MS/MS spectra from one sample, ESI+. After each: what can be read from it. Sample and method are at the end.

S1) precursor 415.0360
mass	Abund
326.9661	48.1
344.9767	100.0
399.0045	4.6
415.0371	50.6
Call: Reads as inorganic or metal-containing ion. tR 3361 s.

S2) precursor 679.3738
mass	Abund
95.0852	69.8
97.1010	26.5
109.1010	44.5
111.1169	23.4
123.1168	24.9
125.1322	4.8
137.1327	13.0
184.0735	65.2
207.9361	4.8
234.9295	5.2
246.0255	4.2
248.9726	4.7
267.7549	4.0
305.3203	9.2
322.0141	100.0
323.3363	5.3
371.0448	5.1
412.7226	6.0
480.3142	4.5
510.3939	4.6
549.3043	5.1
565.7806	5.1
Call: Small ions: 137.1327 C10H17+, 123.1168 C9H15+, 111.1169 C8H15+, 109.1010 C8H13+, 97.1010 C7H13+, 95.0852 C7H11+. tR 3364 s.

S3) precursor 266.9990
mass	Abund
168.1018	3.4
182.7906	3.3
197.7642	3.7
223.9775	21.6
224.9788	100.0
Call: Reads as inorganic or metal-containing ion. tR 3366 s.

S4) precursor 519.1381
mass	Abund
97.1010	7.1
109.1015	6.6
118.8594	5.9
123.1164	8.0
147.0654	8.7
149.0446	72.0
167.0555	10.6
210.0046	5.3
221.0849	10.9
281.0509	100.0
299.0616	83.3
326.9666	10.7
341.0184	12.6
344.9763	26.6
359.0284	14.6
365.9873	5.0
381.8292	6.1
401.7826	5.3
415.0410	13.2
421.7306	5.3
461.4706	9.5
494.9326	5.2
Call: Small ions: 149.0446 C5H9O5+, 147.0654 C6H11O4+, 123.1164 C9H15+, 109.1015 C8H13+, 97.1010 C7H13+. tR 3369 s.

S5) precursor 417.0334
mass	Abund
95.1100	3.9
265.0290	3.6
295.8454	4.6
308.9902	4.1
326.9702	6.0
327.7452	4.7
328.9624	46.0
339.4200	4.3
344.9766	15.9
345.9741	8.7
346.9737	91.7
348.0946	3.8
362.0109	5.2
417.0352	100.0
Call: Reads as inorganic or metal-containing ion. tR 3370 s.

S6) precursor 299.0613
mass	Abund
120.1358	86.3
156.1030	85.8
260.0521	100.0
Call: [M+Na]+ of C11H11F3N2O3; a weak lead is Flutamide, CC(C)C(=O)Nc1ccc([N+](=O)[O-])c(C(F)(F)F)c1 or something close to it. tR 3373 s.

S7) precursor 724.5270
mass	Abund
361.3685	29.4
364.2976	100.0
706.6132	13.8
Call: Ion formula probably C41H75NO7P+. tR 3375 s.
Assigned peaks: 364.2976 = C19H43NO3P+

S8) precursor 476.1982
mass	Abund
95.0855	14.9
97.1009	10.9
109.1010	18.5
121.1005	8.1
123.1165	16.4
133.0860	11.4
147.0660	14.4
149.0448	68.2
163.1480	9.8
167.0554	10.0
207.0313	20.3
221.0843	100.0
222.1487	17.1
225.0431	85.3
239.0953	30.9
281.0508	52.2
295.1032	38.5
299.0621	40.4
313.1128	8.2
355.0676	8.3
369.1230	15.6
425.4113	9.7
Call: Small ions: 163.1480 C12H19+, 147.0660 C7H7N4+, 133.0860 C6H13O3+, 123.1165 C9H15+, 121.1005 C9H13+, 109.1010 C8H13+, 97.1009 C7H13+, 95.0855 C7H11+. tR 3377 s.

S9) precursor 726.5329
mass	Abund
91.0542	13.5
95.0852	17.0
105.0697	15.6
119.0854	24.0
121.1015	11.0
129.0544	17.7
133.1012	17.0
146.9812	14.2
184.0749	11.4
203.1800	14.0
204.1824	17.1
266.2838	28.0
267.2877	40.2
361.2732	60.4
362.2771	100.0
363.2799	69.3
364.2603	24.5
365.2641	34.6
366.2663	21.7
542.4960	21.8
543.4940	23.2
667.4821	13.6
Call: Ion formula probably C41H75NO7P+. The selected precursor is its M+2 isotope peak. tR 3382 s.

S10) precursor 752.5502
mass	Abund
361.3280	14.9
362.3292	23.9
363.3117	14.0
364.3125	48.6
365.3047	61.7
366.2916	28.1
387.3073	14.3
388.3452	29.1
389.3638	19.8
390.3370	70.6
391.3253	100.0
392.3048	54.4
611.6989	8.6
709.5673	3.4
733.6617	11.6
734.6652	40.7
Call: Ion formula probably C43H77NO7P+. The selected precursor is its M+2 isotope peak. tR 3400 s.

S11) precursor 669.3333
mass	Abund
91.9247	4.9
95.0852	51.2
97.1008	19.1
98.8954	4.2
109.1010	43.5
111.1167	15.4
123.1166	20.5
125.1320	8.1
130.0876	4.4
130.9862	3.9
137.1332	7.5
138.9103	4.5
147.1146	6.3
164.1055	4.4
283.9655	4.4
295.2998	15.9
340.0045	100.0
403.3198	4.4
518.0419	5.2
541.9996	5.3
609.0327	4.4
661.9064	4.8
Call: Small ions: 125.1320 C9H17+, 123.1166 C9H15+, 111.1167 C8H15+, 109.1010 C8H13+, 97.1008 C7H13+, 95.0852 C7H11+. tR 3416 s.

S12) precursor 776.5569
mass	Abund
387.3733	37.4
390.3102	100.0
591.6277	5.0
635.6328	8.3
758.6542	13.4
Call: Composition C45H79NO7P+; not identified further. This scan alone may not settle the call. tR 3420 s.

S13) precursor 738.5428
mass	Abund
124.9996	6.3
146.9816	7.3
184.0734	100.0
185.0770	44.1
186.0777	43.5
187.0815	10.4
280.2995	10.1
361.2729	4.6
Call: C42H77NO7P+; most likely C42H76NO7P as [M+H]+. No structure assigned. Likely class: Glycerophospholipids. tR 3451 s.
Assigned peaks: 361.2729 = C23H37O3+; 280.2995 = C19H38N+; 184.0734 = C5H15NO4P+; 124.9996 = C2H6O4P+

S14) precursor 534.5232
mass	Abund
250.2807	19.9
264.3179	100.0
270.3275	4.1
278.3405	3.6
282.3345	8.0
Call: Composition C35H68NO2+; not identified further. This scan alone may not settle the call. Much of the strong signal is not assigned to this ion. tR 3483 s.

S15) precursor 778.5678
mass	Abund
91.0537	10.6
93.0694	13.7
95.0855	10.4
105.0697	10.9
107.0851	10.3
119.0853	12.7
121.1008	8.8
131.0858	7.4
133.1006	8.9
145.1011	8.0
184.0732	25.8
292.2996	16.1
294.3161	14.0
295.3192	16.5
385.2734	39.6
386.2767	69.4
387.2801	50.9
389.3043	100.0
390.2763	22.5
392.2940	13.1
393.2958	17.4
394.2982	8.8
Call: Small ions: 145.1011 C11H13+, 133.1006 C10H13+, 131.0858 C10H11+, 121.1008 C9H13+, 119.0853 C9H11+, 107.0851 C8H11+, 105.0697 C8H9+, 95.0855 C7H11+, 93.0694 C7H9+, 91.0537 C7H7+. tR 3520 s.

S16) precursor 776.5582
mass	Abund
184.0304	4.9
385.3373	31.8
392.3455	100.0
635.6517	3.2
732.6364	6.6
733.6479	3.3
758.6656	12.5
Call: Composition C45H79NO7P+; not identified further. This scan alone may not settle the call. tR 3551 s.

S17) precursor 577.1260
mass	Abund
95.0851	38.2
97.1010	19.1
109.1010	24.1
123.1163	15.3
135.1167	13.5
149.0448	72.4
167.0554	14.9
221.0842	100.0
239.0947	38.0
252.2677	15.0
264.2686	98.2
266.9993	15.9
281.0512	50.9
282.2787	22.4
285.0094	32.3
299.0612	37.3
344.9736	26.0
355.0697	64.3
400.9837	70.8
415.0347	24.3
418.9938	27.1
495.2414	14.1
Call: Small ions: 135.1167 C10H15+, 123.1163 C9H15+, 109.1010 C8H13+, 97.1010 C7H13+, 95.0851 C7H11+. tR 3554 s.

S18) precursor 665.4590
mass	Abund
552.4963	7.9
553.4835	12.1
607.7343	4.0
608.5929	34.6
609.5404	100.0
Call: Ion formula probably C42H64O4P+. The selected precursor is its M+2 isotope peak. tR 3559 s.

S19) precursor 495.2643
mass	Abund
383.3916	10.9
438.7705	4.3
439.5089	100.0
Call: Composition C30H40O4P+; not identified further. This scan alone may not settle the call. Much of the strong signal is not assigned to this ion. tR 3566 s.

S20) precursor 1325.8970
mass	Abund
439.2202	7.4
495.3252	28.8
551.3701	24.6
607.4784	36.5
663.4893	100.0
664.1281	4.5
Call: Ion formula probably C84H127O8P2+. Another ion of the same compound would help confirm this. Much of the strong signal is not assigned to this ion. tR 3567 s.

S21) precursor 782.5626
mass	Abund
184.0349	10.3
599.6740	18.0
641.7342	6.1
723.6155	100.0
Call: Composition C42H82NNaO8P+; not identified further. This scan alone may not settle the call. Much of the strong signal is not assigned to this ion. tR 3581 s.

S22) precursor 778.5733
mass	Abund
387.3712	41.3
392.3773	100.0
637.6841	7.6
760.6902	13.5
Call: Composition C45H81NO7P+; not identified further. This scan alone may not settle the call. Much of the strong signal is not assigned to this ion. tR 3584 s.

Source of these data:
Sample origin: Homo sapiens
MS platform: LTQ Orbitrap Velos
Preparation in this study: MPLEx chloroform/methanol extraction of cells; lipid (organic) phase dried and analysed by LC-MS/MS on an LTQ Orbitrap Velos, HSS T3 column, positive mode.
Sample: method: lipidomics LC-MS/MS, positive mode, HSS T3, LTQ Orbitrap Velos; time: 0 h; treatment: mock infection (no virus); material: primary lung fibroblasts
Dataset: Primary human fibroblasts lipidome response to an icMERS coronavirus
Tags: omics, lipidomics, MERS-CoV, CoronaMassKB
